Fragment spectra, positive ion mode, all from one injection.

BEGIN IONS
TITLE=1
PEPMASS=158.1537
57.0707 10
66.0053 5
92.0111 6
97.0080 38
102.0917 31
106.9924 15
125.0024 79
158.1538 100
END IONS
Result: Likely formula C9H19NO ([M+H]+, ion C9H20NO+). Observed at 1503 s.

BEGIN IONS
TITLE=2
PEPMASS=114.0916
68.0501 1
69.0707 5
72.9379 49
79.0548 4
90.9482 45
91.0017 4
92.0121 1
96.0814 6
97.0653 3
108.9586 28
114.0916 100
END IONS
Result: Ion formula probably C6H12NO+. Much of the strong signal is not assigned to this ion. Observed at 1448 s.

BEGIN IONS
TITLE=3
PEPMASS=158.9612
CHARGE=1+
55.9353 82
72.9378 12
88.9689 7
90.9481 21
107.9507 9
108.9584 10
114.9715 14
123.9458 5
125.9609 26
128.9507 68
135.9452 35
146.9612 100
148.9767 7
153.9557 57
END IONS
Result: Likely inorganic or metal-containing ion. Confidence 0.80. Observed at 1477 s.

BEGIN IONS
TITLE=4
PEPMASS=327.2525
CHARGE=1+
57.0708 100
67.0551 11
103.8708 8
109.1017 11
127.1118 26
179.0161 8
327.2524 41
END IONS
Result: Ion formula probably C19H35O4+. Observed at 1470 s.
Peak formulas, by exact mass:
  m/z 57.0708 C4H9+
  m/z 67.0551 C5H7+
  m/z 109.1017 C8H13+
  m/z 127.1118 C8H15O+
  m/z 327.2524 C19H35O4+ (precursor)

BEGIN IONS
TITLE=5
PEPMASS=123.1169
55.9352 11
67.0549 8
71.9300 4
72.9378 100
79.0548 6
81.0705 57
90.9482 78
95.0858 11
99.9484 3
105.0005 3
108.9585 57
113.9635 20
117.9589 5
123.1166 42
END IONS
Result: Ion formula probably C9H15+. The call may need more than this one scan. Observed at 1479 s.

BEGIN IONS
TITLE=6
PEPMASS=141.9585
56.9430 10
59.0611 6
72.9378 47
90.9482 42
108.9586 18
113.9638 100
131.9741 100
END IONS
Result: Likely inorganic or metal-containing ion. Confidence 0.80. Observed at 1448 s.

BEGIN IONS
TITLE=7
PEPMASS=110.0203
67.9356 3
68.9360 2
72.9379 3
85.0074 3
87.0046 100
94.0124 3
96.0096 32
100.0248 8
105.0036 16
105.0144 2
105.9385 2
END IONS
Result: Likely magnesium adduct ion: MgC2H4N3O+. Confidence 0.92. Observed at 1453 s.

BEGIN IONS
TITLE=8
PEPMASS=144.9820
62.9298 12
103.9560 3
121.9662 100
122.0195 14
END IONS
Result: Likely inorganic or metal-containing ion. Confidence 0.80. Observed at 1494 s.

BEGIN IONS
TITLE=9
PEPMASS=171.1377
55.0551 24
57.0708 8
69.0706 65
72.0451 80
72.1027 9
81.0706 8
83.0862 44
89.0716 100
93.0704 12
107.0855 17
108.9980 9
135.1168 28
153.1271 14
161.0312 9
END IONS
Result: Likely formula C10H18O2 ([M+H]+, ion C10H19O2+). Confidence 0.98. Observed at 1485 s.
Peak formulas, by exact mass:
  m/z 55.0551 C4H7+
  m/z 57.0708 C4H9+
  m/z 69.0706 C5H9+
  m/z 81.0706 C6H9+
  m/z 83.0862 C6H11+
  m/z 93.0704 C7H9+
  m/z 107.0855 C8H11+
  m/z 135.1168 C10H15+
  m/z 153.1271 C10H17O+
Chance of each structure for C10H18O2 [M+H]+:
  0.24 3-hexenyl butyrate, CCC=CCCOC(=O)CCC
  0.10 delta-Decalactone, CCCCCC1CCCC(=O)O1
  0.06 Citronellic acid, CC(C)=CCCC(C)CC(=O)O
  0.04 3Z-Hexenyl isobutyrate, CCC=CCCOC(=O)C(C)C
  0.56 none of these

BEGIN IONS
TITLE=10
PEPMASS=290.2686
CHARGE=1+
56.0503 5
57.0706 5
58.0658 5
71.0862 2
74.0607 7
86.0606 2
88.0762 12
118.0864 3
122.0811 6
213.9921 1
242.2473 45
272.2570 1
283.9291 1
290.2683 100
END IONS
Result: Likely formula C16H35NO3 ([M+H]+, ion C16H36NO3+). Observed at 1465 s.

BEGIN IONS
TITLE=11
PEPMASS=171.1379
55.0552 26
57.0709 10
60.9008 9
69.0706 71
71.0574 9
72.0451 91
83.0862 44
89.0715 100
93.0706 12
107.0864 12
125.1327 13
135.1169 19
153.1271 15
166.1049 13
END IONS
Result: Likely formula C10H18O2 ([M+H]+, ion C10H19O2+). Confidence 0.97. Observed at 1509 s.
Peak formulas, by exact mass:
  m/z 55.0552 C4H7+
  m/z 57.0709 C4H9+
  m/z 69.0706 C5H9+
  m/z 83.0862 C6H11+
  m/z 93.0706 C7H9+
  m/z 107.0864 C8H11+
  m/z 125.1327 C9H17+
  m/z 135.1169 C10H15+
  m/z 153.1271 C10H17O+
Chance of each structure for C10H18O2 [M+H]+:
  0.24 3-hexenyl butyrate, CCC=CCCOC(=O)CCC
  0.10 delta-Decalactone, CCCCCC1CCCC(=O)O1
  0.06 Citronellic acid, CC(C)=CCCC(C)CC(=O)O
  0.04 3Z-Hexenyl isobutyrate, CCC=CCCOC(=O)C(C)C
  0.56 none of these

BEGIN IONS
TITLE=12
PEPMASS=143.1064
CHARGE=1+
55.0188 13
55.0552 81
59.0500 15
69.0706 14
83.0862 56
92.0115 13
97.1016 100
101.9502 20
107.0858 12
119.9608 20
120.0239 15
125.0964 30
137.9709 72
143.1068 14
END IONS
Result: [M+H]+ of C8H14O2; best candidate, uncertain: gamma-Octanolactone, CCCCC1CCC(=O)O1. Class: Lactones. Confidence 0.50. Observed at 1508 s.
Peak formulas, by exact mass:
  m/z 55.0188 C3H3O+
  m/z 55.0552 C4H7+
  m/z 59.0500 C3H7O+
  m/z 69.0706 C5H9+
  m/z 83.0862 C6H11+
  m/z 97.1016 C7H13+
  m/z 107.0858 C8H11+
  m/z 125.0964 C8H13O+
  m/z 143.1068 C8H15O2+ (precursor)
Chance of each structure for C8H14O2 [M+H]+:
  0.50 gamma-Octanolactone, CCCCC1CCC(=O)O1
  0.17 CCCC1CCCC(=O)O1
  0.33 none of these

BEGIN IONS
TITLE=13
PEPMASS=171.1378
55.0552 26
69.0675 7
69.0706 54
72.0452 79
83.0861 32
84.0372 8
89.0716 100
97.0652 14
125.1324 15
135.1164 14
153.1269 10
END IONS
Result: Likely formula C10H18O2 ([M+H]+, ion C10H19O2+). Observed at 1463 s.

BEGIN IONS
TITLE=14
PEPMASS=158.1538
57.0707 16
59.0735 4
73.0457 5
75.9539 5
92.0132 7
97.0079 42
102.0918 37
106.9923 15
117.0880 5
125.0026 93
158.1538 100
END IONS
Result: Likely formula C9H19NO ([M+H]+, ion C9H20NO+). Observed at 1480 s.

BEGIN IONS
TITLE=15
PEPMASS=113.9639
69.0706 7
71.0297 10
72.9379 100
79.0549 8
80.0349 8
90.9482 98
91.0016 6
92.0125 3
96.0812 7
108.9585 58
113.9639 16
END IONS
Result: Likely iron adduct ion: FeC2H4NO+. Confidence 0.97. Observed at 1471 s.

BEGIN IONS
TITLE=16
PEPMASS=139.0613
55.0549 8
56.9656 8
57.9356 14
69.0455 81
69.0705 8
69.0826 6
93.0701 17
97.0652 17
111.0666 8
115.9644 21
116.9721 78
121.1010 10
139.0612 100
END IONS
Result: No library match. No formula scored well. By mass alone: 111.0666 C4H7N4+, 97.0652 C6H9O+, 93.0701 C7H9+, 69.0705 C5H9+. Observed at 1481 s.

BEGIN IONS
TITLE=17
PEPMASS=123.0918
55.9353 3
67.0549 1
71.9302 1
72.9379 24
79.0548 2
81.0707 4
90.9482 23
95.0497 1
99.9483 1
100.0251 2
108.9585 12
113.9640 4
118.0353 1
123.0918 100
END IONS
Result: Ion formula probably C7H11N2+. The call may need more than this one scan. Observed at 1492 s.

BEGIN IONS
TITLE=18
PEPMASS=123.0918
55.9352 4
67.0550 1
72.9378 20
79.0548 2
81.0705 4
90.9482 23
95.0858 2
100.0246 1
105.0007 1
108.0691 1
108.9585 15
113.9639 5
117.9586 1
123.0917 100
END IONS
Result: Ion formula probably C7H11N2+. The call may need more than this one scan. Observed at 1469 s.

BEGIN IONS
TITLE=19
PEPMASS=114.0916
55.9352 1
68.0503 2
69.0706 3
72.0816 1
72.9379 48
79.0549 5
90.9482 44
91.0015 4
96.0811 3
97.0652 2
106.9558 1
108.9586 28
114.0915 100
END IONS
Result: Ion formula probably C6H12NO+. Much of the strong signal is not assigned to this ion. Observed at 1482 s.

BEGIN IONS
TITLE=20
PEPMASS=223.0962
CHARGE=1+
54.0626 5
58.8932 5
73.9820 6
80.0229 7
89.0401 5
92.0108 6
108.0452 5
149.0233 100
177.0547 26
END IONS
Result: [M+H]+ of C12H14O4; probably Diethyl phthalate, CCOC(=O)c1ccccc1C(=O)OCC or a near isomer. Confidence 0.70. Observed at 1457 s.
Peak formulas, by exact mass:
  m/z 149.0233 C8H5O3+
  m/z 177.0547 C10H9O3+
Chance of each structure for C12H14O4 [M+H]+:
  0.14 Diethyl phthalate, CCOC(=O)c1ccccc1C(=O)OCC
  0.86 none of these

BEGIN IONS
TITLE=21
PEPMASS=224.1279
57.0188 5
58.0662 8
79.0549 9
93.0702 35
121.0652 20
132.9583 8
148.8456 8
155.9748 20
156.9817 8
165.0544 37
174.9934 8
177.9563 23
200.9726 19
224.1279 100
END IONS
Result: Ion formula probably C12H18NO3+. Confidence 0.82. Observed at 1488 s.
Peak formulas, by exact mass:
  m/z 58.0662 C3H8N+
  m/z 79.0549 C6H7+
  m/z 93.0702 C7H9+
  m/z 121.0652 C8H9O+
  m/z 165.0544 C9H9O3+
  m/z 224.1279 C12H18NO3+ (precursor)

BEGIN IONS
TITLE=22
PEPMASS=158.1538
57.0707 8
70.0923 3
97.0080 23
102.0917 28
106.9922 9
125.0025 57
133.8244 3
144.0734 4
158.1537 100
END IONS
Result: Likely formula C9H19NO ([M+H]+, ion C9H20NO+). Observed at 1458 s.

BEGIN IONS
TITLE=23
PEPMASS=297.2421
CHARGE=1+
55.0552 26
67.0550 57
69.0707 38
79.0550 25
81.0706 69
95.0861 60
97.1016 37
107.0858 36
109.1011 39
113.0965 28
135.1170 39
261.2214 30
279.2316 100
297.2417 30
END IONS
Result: The ion is C18H33O3+. Confidence 1.00. Observed at 1495 s.
Peak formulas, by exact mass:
  m/z 55.0552 C4H7+
  m/z 67.0550 C5H7+
  m/z 69.0707 C5H9+
  m/z 79.0550 C6H7+
  m/z 81.0706 C6H9+
  m/z 95.0861 C7H11+
  m/z 97.1016 C7H13+
  m/z 107.0858 C8H11+
  m/z 109.1011 C8H13+
  m/z 113.0965 C7H13O+
  m/z 135.1170 C10H15+
  m/z 261.2214 C18H29O+
  m/z 297.2417 C18H33O3+ (precursor)

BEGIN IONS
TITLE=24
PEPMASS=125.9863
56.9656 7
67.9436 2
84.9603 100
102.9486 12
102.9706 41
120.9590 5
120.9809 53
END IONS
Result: Likely inorganic or metal-containing ion. Confidence 0.80. Observed at 1474 s.

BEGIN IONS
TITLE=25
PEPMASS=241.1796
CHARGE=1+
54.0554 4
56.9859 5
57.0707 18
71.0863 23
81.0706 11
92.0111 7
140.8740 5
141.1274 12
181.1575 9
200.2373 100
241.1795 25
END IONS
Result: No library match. No formula scored well. By mass alone: 141.1274 C9H17O+, 81.0706 C6H9+. Observed at 1502 s.

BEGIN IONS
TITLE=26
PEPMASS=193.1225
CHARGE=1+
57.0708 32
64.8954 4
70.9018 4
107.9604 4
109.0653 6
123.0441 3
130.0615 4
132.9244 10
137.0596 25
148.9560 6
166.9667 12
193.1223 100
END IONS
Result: Likely formula C12H16O2 ([M+H]+, ion C12H17O2+). Confidence 0.84. Observed at 1510 s.
Peak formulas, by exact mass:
  m/z 57.0708 C4H9+
  m/z 109.0653 C7H9O+
  m/z 123.0441 C7H7O2+
  m/z 137.0596 C8H9O2+
  m/z 193.1223 C12H17O2+ (precursor)

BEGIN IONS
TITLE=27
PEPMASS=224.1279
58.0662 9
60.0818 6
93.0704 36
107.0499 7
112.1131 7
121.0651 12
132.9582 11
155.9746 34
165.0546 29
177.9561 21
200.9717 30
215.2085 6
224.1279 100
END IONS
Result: Ion formula probably C12H18NO3+. Confidence 0.82. Observed at 1454 s.
Peak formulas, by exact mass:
  m/z 58.0662 C3H8N+
  m/z 60.0818 C3H10N+
  m/z 93.0704 C7H9+
  m/z 107.0499 C7H7O+
  m/z 112.1131 C7H14N+
  m/z 121.0651 C8H9O+
  m/z 165.0546 C9H9O3+
  m/z 224.1279 C12H18NO3+ (precursor)

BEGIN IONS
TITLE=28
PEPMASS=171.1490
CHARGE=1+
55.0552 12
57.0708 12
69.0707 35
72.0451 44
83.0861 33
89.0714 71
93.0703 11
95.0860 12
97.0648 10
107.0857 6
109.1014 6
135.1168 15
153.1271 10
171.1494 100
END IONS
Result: [M+H]+ of C9H18N2O; best candidate, uncertain: 3-Cyclohexyl-1,1-dimethylurea, CN(C)C(=O)NC1CCCCC1. Confidence 0.59. Observed at 1478 s.
Peak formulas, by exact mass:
  m/z 55.0552 C4H7+
  m/z 57.0708 C4H9+
  m/z 69.0707 C5H9+
  m/z 72.0451 C3H6NO+
  m/z 83.0861 C6H11+
  m/z 89.0714 C3H9N2O+
  m/z 93.0703 C7H9+
  m/z 95.0860 C7H11+
  m/z 97.0648 C6H9O+
  m/z 107.0857 C8H11+
  m/z 109.1014 C8H13+
  m/z 171.1494 C9H19N2O+ (precursor)
Chance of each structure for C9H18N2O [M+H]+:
  0.59 3-Cyclohexyl-1,1-dimethylurea, CN(C)C(=O)NC1CCCCC1
  0.41 none of these

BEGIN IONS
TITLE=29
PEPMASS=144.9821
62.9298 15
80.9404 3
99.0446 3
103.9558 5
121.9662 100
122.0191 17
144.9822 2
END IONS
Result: Likely inorganic or metal-containing ion. Confidence 0.80. Observed at 1468 s.

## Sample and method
Acquired on: Q Exactive
Method: iterative inclusion list acquisition
Material: sewage sludge
Title: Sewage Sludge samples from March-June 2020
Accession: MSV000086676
